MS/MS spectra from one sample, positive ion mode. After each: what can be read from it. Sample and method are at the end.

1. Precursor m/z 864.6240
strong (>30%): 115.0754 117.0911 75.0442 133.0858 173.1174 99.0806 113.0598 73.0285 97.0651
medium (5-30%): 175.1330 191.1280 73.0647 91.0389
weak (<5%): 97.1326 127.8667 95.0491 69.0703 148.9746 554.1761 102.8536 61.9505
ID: C42H90NO16+; most likely C42H86O16 as [M+NH4]+. No structure assigned. Estimated probability 0.72.

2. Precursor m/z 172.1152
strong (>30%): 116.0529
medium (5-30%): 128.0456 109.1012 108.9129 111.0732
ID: C9H18NS+; most likely C9H17NS as [M+H]+. No structure assigned. Estimated probability 0.90.
Chance of each structure for C9H17NS [M+H]+: 0.31 CC1=NC(CC(C)C)SC1C | 0.69 none of these

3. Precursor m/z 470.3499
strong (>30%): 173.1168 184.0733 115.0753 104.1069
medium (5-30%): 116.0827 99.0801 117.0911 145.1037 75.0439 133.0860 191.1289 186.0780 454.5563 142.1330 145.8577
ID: Fragments with one fitting formula: 173.1168 C9H17O3+, 133.0860 C6H13O3+, 117.0911 C6H13O2+, 115.0753 C6H11O2+, 104.1069 C5H14NO+, 99.0801 C6H11O+, 75.0439 C3H7O2+. Commonly read as 133.0860 (polyethylene glycol unit), 104.1069 (choline), though other structures fit.
